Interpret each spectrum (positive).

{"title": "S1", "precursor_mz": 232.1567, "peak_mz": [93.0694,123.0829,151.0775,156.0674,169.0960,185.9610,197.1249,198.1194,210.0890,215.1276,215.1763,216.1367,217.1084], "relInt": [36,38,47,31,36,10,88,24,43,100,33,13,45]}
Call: Best ion formula, uncertain: C11H22NO4+. A better scan would help confirm this. Much of the strong signal is not assigned to this ion. Retention 236 s.

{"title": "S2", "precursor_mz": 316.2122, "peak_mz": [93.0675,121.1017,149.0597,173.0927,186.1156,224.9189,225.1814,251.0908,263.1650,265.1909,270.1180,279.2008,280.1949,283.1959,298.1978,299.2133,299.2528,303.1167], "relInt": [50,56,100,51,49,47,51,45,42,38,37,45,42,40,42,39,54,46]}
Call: Best ion formula, uncertain: C16H30NO5+. Much of the strong signal is not assigned to this ion. Retention 241 s.

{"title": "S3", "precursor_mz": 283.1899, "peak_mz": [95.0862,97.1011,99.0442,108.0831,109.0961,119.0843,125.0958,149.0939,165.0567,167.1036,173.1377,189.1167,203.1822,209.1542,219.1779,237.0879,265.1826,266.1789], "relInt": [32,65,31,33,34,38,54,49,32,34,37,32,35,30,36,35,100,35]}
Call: Best ion formula, uncertain: C16H27O4+. Much of the strong signal is not assigned to this ion. Retention 244 s.

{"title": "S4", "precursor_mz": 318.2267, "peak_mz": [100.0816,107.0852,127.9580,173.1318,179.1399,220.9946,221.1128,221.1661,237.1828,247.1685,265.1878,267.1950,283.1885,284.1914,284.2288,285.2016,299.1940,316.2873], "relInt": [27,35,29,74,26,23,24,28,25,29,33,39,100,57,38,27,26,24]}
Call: Mass differences fit H2O + NH3 to 283.1885. Retention 245 s.

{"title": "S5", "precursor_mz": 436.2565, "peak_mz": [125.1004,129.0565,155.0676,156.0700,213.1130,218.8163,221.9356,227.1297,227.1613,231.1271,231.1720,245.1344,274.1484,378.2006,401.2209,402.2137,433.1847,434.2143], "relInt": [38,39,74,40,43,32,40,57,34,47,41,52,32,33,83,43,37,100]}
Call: Composition C20H38NO9+; not identified further. A better scan would help confirm this. Much of the strong signal is not assigned to this ion. Retention 252 s.

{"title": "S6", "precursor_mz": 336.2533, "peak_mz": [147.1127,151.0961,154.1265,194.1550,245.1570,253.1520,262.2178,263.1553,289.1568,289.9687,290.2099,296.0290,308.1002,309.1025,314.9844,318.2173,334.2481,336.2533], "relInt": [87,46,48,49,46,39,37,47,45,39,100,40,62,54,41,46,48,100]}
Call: Best ion formula, uncertain: C20H34NO3+. Much of the strong signal is not assigned to this ion. Retention 278 s.

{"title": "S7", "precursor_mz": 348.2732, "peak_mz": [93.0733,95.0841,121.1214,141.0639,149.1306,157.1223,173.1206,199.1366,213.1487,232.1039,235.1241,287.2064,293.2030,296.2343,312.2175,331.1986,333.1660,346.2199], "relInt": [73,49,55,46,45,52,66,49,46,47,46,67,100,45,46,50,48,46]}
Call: Best ion formula, uncertain: C18H38NO5+. Another ion of the same compound would help confirm this. Much of the strong signal is not assigned to this ion. Retention 280 s.

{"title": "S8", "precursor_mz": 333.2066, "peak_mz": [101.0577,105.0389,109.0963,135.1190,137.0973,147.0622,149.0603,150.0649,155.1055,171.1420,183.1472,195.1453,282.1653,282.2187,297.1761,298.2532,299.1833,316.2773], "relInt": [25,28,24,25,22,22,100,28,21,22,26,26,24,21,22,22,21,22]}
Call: Best ion formula, uncertain: C20H29O4+. Much of the strong signal is not assigned to this ion. Retention 281 s.

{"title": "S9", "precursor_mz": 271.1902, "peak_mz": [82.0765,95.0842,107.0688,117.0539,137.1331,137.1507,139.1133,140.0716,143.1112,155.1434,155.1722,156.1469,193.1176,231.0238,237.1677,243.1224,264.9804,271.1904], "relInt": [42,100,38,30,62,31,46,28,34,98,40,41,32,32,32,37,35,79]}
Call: Best ion formula, uncertain: C15H27O4+. Much of the strong signal is not assigned to this ion. Retention 286 s.

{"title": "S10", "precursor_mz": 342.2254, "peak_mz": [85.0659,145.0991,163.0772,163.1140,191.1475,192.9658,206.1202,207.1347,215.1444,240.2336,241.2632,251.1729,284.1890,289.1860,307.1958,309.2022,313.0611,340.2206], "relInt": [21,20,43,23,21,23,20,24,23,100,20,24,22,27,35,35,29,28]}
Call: Small ions: 85.0659 C5H9O+. Retention 293 s.

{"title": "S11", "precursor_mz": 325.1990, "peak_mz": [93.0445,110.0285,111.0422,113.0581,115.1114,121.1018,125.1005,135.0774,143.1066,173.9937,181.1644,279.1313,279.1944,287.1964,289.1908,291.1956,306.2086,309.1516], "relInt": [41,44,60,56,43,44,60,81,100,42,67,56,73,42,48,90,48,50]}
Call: Best ion formula, uncertain: C16H30NaO5+. Another ion of the same compound would help confirm this. Much of the strong signal is not assigned to this ion. Retention 297 s.

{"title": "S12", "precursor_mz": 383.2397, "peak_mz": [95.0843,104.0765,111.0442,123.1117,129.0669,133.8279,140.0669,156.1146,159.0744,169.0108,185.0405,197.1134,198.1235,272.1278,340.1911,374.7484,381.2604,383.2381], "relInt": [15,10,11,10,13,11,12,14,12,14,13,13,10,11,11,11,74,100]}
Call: Unknown. Retention 318 s.

{"title": "S13", "precursor_mz": 372.2851, "peak_mz": [80.9458,103.0912,115.0857,123.1183,151.1083,159.0782,165.0670,208.1400,221.2254,268.2640,269.2627,269.2921,313.2229,321.2469,337.2496,339.2714,354.2514,355.2637], "relInt": [13,12,20,13,11,12,13,15,12,100,39,12,14,12,14,15,12,23], "label": ["","","C5H11N2O+","","C5H15N2O3+","","C8H9N2O2+","","C16H29+","C17H34NO+","","","","","C19H33N2O3+ loss of H2O + NH3","","",""]}
Call: C19H38N3O4+; most likely C19H37N3O4 as [M+H]+. No structure assigned. A better scan would help confirm this. Retention 319 s.

{"title": "S14", "precursor_mz": 248.1861, "peak_mz": [97.1014,125.0428,125.0987,139.0760,140.0695,154.9794,185.1138,188.8925,195.1760,203.1292,204.1236,211.0327,217.1443,218.1467,230.9245,231.1598,231.2026,232.1557], "relInt": [13,11,21,9,8,9,9,8,14,35,11,12,44,12,11,100,9,17], "label": ["C7H13+","","","","","","","","","C10H19O4+ loss of C2H7N","C9H18NO4+ loss of C3H8","","C11H21O4+ loss of CH5N","","","C12H23O4+ loss of NH3","","C11H22NO4+ loss of CH4"]}
Call: Best ion formula, uncertain: C12H26NO4+. A better scan would help confirm this. Retention 326 s.
Candidates for C12H22O4 [M+NH4]+, with the chance of each: 9-O-ethyl 1-O-methyl nonanedioate, CCOC(=O)CCCCCCCC(=O)OC, p=0.15 | ethyl 8-acetyloxyoctanoate, CCOC(=O)CCCCCCCOC(C)=O, p=0.03 | other, p=0.82

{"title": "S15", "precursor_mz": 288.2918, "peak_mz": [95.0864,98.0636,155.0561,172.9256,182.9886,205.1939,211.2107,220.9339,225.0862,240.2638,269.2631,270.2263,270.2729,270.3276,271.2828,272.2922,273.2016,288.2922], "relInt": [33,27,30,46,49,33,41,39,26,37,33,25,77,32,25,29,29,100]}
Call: Composition C17H38NO2+; not identified further. A better scan would help confirm this. Much of the strong signal is not assigned to this ion. Retention 330 s.

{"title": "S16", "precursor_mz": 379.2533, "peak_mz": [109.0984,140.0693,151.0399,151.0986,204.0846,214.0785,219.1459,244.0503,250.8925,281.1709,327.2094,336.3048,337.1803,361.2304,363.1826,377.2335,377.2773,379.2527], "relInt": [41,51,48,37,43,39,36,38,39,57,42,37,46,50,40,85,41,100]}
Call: Best ion formula, uncertain: C19H36N2NaO4+. Another ion of the same compound would help confirm this. Retention 348 s.

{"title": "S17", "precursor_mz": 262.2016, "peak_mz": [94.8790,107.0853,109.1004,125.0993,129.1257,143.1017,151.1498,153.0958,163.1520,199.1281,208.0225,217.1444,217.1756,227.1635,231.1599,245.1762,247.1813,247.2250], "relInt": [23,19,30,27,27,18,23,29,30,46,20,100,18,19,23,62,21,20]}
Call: Best ion formula, uncertain: C13H28NO4+. Another ion of the same compound would help confirm this. Much of the strong signal is not assigned to this ion. Retention 353 s.

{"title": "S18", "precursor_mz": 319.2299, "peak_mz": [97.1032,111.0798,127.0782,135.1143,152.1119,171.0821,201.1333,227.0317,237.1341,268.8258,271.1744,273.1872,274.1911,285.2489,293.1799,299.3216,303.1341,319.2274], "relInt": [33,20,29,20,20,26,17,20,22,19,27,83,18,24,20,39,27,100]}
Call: Best ion formula, uncertain: C20H31O3+. A better scan would help confirm this. Much of the strong signal is not assigned to this ion. Retention 365 s.

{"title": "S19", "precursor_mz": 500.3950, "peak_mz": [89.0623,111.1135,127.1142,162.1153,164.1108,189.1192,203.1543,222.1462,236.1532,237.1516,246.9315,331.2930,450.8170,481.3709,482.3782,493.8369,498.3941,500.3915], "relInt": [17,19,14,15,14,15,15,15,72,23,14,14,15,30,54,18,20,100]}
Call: Best ion formula, uncertain: C28H54NO6+. Much of the strong signal is not assigned to this ion. Retention 390 s.

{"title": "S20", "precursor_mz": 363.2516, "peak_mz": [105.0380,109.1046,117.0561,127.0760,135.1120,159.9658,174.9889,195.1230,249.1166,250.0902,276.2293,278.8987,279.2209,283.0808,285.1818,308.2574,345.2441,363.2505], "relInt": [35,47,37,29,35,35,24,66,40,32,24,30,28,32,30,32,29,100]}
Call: Small ions: 135.1120 C5H15N2O2+. Retention 400 s.

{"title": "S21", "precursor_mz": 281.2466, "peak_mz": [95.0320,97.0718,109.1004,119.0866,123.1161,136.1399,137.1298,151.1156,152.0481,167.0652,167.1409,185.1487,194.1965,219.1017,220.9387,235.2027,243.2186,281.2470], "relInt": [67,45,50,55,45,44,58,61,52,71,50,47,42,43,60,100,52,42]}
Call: Best ion formula, uncertain: C18H33O2+. A better scan would help confirm this. Much of the strong signal is not assigned to this ion. Retention 428 s.

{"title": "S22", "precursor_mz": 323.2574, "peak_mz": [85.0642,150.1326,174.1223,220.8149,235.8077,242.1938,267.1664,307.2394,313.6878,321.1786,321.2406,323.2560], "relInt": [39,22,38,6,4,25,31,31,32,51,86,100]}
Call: Best ion formula, uncertain: C20H35O3+. A better scan would help confirm this. Retention 445 s.

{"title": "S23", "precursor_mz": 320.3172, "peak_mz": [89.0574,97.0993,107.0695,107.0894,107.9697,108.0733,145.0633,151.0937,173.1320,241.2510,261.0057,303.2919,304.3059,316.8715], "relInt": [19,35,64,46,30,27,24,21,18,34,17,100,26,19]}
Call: Composition C18H42NO3+; not identified further. A better scan would help confirm this. Much of the strong signal is not assigned to this ion. Retention 460 s.

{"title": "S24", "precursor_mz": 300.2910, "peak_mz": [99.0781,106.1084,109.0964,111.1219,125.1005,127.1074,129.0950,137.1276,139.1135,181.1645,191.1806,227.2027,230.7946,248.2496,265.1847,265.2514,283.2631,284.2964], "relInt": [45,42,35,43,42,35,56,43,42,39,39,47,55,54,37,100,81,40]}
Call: Composition C18H38NO2+; not identified further. Much of the strong signal is not assigned to this ion. Retention 481 s.

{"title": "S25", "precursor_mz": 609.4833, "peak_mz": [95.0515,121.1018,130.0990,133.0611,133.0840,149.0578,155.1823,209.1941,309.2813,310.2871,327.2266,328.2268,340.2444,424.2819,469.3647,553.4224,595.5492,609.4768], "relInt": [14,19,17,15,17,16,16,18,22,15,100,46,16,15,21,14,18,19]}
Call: Mass differences fit C4H8 to 553.4224. Small ions: 121.1018 C9H13+. Retention 481 s.

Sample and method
Species: Homo sapiens
Instrument: maXis
Sample metadata: time: week 8; material: skin swab, Face; clinical group: healthy; method: C18 positive ESI, maXis Q-TOF; treatment: personal products resumed
Study: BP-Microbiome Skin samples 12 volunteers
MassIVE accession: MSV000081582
